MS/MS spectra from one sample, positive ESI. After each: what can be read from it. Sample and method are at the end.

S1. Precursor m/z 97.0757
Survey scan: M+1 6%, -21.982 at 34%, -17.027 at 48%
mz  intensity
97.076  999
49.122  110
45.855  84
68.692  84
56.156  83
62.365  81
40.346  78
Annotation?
Composition C5H9N2+; not identified further. This scan alone may not settle the call. Retention time: 564 s. Energy setting: 50.

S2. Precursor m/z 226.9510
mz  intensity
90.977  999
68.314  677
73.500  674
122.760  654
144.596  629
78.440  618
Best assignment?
Reads as salt cluster ion (C3HO4F3Na3+). This scan alone may not settle the call. Retention time: 565 s. Energy setting: 50.

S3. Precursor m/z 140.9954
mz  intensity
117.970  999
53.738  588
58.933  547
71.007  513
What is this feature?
Reads as inorganic or metal-containing ion. The spectrum may be mixed. Retention time: 565 s. Energy setting: 50.

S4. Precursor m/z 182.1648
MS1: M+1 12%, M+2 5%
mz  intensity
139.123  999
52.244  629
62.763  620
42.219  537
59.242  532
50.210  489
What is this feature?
Composition C10H20N3+; not identified further. This scan alone may not settle the call. Some main peaks are unassigned, so the spectrum may be mixed. Retention time: 565 s. Energy setting: 50.

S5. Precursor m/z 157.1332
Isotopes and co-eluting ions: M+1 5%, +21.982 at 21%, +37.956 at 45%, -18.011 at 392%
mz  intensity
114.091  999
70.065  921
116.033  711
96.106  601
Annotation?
C8H17N2O+; most likely C8H16N2O as [M+H]+. No structure assigned. Retention time: 565 s. Energy setting: 50.
Peak assignments: m/z 70.065 C4H8N+ | m/z 114.091 C6H12NO+

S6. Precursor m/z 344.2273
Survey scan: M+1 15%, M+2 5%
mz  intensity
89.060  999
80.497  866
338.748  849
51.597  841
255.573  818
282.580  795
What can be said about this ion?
Tentative composition C14H34NO8+. This scan alone may not settle the call. Some main peaks are unassigned, so the spectrum may be mixed. Retention time: 565 s. Energy setting: 50.

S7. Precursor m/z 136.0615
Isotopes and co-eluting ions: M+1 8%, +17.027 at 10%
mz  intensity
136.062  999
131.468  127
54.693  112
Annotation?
Composition C5H6N5+; not identified further. This scan alone may not settle the call. Retention time: 565 s. Energy setting: 50.

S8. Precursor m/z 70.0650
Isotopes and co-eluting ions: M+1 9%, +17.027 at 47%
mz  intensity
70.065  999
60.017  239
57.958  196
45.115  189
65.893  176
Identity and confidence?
Composition C4H8N+; not identified further. This ion alone may not settle the call. Retention time: 565 s. Energy setting: 50.

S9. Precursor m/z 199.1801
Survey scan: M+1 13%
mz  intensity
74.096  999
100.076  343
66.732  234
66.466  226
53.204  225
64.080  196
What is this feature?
C11H23N2O+; most likely C11H22N2O as [M+H]+. No structure assigned. Retention time: 566 s. Energy setting: 50.
Chance of each structure for C11H22N2O [M+H]+: 3-cyclohexyl-1,1-diethylurea, CCN(CC)C(=O)NC1CCCCC1 (0.34) | none of these (0.66)
Peak assignments: m/z 74.096 C4H12N+ | m/z 100.076 C5H10NO+

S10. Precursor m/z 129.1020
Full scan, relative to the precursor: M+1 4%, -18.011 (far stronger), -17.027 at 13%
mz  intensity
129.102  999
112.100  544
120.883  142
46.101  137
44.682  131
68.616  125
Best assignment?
Composition C6H13N2O+; not identified further. This scan alone may not settle the call. Retention time: 566 s. Energy setting: 50.
Chance of each structure for C6H12N2O [M+H]+: N-(3,4,5,6-tetrahydro-2H-azepin-7-yl)hydroxylamine, ONC1=NCCCCC1 (0.25) | none of these (0.75)

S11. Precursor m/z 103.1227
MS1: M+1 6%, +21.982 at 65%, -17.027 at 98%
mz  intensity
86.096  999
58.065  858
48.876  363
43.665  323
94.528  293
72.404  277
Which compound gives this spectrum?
C5H15N2+; most likely C5H14N2 as [M+H]+. No structure assigned. Class: Organonitrogen compounds. Retention time: 566 s. Energy setting: 50.
Chance of each structure for C5H14N2 [M+H]+: Dimethylaminopropylamine, CN(C)CCCN (0.33) | N'-ethylpropane-1,3-diamine, CCNCCCN (0.04) | none of these (0.63)
Peak assignments: m/z 58.065 C3H8N+ | m/z 86.096 C5H12N+

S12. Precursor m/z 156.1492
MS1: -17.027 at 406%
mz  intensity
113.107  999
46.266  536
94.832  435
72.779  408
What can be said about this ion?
Composition C8H18N3+; not identified further. This scan alone may not settle the call. Some main peaks are unassigned, so the spectrum may be mixed. Retention time: 566 s. Energy setting: 50.

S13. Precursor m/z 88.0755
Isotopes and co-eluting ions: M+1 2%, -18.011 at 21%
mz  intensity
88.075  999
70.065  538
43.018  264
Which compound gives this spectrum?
C4H10NO+; most likely C4H9NO as [M+H]+. No structure assigned. Retention time: 567 s. Energy setting: 50.
Chance of each structure for C4H9NO [M+H]+: Dimethylacetamide, CC(=O)N(C)C (0.12) | 3-aminobutan-2-one, CC(=O)C(C)N (0.07) | pyrrolidin-3-ol, OC1CCNC1 (0.04) | 2-(1-Aziridinyl)ethanol, OCCN1CC1 (0.03) | none of these (0.74)
Peak assignments: m/z 43.018 C2H3O+ | m/z 70.065 C4H8N+ | m/z 88.075 C4H10NO+ precursor

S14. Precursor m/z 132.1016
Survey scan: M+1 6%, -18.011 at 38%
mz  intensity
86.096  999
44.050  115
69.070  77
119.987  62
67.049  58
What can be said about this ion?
C6H14NO2+; most likely C6H13NO2 as [M+H]+. No structure assigned. Retention time: 567 s. Energy setting: 50.
Chance of each structure for C6H13NO2 [M+H]+: Leucine, CC(C)CC(N)C(=O)O (0.26) | none of these (0.74)
Peak assignments: m/z 44.050 C2H6N+ | m/z 69.070 C5H9+ | m/z 86.096 C5H12N+

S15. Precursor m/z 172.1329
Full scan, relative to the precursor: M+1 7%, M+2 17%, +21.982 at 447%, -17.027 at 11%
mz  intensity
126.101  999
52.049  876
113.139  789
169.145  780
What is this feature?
Tentative composition C9H18NO2+. Some main peaks are unassigned, so the spectrum may be mixed. Retention time: 567 s. Energy setting: 50.

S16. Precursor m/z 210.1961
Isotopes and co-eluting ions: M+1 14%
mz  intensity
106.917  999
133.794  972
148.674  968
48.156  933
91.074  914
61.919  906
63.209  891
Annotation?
Composition C12H24N3+; not identified further. This scan alone may not settle the call. Some main peaks are unassigned, so the spectrum may be mixed. Retention time: 567 s. Energy setting: 50.

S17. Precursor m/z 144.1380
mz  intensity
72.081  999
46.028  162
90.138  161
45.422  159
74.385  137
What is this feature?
C8H18NO+; most likely C8H17NO as [M+H]+. No structure assigned. This scan alone may not settle the call. The spectrum may be mixed. Retention time: 567 s. Energy setting: 50.
Peak assignments: m/z 46.028 CH4NO+ | m/z 72.081 C4H10N+

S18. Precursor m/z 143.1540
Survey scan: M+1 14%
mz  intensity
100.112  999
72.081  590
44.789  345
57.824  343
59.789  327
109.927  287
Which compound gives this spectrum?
Composition C8H19N2+; not identified further. Retention time: 567 s. Energy setting: 50.
Peak assignments: m/z 72.081 C4H10N+ | m/z 100.112 C6H14N+

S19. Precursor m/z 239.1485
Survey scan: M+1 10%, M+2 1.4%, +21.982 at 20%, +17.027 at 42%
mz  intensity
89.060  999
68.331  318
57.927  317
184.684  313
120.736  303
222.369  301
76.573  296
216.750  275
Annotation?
Composition C10H23O6+; not identified further. Some main peaks are unassigned, so the spectrum may be mixed. Retention time: 568 s. Energy setting: 50.

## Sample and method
Mass spectrometer: Thermo Orbitrap Exploris 240
Run type: blank
Title: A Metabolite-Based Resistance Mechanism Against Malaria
